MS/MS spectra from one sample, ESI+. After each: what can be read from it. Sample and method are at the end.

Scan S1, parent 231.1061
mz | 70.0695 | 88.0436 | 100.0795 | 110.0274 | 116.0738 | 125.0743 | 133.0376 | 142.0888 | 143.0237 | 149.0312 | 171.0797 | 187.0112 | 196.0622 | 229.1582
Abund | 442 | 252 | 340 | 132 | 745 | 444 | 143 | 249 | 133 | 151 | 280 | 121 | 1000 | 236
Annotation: No formula scored well. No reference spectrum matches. RT = 0.4 min

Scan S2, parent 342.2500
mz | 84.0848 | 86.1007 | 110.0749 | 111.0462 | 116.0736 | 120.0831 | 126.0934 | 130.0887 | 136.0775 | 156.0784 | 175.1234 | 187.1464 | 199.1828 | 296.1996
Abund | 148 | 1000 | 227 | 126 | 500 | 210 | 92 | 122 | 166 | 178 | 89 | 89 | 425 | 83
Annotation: Low-mass fragments fit 136.0775 C8H10NO+, 126.0934 C7H12NO+, 111.0462 C6H7O2+. Often a marker: 136.0775 (tyrosine immonium); isomers are possible. No formula scored well. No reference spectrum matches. RT = 3.1 min

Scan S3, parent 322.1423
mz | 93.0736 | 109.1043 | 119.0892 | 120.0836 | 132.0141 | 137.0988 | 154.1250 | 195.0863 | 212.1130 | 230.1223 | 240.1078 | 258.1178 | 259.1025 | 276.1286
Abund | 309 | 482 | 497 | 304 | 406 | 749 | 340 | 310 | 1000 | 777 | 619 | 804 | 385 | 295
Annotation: Low-mass fragments fit 154.1250 C9H16NO+. No formula scored well. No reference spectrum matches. RT = 3.3 min

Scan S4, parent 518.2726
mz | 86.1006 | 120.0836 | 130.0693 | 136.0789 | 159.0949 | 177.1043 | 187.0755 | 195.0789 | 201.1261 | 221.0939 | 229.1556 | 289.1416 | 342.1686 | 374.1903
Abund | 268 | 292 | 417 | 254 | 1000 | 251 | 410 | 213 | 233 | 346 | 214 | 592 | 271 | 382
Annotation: No formula scored well. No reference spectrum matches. RT = 3.5 min

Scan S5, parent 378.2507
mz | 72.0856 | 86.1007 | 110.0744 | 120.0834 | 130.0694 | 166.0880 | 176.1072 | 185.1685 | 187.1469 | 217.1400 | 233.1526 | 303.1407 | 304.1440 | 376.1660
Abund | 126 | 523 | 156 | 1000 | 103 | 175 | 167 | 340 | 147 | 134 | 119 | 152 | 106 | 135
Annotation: No formula scored well. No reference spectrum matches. RT = 3.7 min

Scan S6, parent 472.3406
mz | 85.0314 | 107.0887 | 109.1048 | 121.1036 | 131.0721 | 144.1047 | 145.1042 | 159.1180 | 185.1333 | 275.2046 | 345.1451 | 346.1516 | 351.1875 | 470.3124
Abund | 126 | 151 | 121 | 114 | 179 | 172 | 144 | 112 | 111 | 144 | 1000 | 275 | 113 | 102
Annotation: Low-mass fragments fit 159.1180 C12H15+. No formula scored well. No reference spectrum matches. RT = 4.6 min

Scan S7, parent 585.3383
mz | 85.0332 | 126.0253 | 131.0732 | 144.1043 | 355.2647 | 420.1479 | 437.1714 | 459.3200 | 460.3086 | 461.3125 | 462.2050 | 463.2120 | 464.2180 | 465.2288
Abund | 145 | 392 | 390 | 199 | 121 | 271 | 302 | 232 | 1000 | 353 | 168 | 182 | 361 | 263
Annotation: Low-mass fragments fit 144.1043 C7H14NO2+. No formula scored well. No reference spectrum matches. RT = 5.0 min

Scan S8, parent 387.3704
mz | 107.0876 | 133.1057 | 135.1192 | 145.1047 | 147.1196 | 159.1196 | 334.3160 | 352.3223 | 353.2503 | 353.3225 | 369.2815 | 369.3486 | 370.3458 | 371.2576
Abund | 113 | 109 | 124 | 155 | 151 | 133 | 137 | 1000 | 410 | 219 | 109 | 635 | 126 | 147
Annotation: Neutral losses: NH3 to 370.3458. Low-mass fragments fit 107.0876 C8H11+. No formula scored well. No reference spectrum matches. RT = 5.7 min

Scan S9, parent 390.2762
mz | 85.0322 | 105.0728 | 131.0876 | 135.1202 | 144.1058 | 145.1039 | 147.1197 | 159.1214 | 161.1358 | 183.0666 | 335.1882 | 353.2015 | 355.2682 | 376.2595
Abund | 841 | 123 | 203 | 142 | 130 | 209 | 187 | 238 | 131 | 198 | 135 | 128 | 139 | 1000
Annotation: No formula scored well. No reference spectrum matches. RT = 5.7 min

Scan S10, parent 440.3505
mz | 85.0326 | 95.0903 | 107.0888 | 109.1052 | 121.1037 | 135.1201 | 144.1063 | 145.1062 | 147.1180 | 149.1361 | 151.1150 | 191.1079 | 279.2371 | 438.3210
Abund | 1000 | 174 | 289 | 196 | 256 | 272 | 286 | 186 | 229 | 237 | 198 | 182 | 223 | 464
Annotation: Low-mass fragments fit 147.1180 C11H15+. No formula scored well. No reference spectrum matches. RT = 5.9 min

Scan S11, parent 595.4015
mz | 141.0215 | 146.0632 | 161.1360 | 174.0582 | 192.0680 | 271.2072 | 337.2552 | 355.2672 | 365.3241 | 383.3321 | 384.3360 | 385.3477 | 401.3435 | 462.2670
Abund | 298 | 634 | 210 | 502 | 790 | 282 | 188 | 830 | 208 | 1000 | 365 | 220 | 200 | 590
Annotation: No formula scored well. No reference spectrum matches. RT = 6.3 min

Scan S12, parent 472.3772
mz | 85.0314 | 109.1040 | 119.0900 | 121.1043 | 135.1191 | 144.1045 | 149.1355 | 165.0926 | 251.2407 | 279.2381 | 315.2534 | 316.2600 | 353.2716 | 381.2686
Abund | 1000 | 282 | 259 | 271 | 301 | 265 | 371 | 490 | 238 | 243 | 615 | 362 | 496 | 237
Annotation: Low-mass fragments fit 135.1191 C10H15+. No formula scored well. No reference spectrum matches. RT = 6.5 min

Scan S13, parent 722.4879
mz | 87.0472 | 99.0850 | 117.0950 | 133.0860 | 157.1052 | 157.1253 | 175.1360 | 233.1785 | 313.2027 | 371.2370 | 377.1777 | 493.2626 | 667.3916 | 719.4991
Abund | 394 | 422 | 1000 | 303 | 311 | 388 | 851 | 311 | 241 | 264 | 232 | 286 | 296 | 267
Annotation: No formula scored well. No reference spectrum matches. RT = 7.9 min

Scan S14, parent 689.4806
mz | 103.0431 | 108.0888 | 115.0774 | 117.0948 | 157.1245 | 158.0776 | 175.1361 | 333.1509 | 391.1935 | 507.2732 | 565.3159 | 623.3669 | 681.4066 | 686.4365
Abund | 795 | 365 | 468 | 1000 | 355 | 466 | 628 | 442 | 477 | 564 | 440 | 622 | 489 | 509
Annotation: Low-mass fragments fit 157.1245 C9H17O2+, 115.0774 C6H11O2+. No formula scored well. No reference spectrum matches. RT = 8.0 min

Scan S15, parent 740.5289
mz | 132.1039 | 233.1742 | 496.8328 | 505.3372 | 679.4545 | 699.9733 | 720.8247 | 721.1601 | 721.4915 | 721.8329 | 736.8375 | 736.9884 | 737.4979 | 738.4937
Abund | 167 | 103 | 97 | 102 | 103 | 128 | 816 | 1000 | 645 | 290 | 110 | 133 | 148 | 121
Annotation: Low-mass fragments fit 132.1039 C6H14NO2+. No formula scored well. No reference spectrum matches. RT = 11.6 min

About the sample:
Sample origin: Mus musculus
Acquired on: impact
Health: healthy
Treatment: uninfected control
Infection phase: post
Time: day 3 post-infection
Material: feces
Method: LC-MS C18 positive ESI, maXis Impact
Extract: 50% methanol
Latitude and longitude as deposited: 32.84 N, 117.26 W
Keywords: Chagas, fecal, Trypanosoma cruzi
Repository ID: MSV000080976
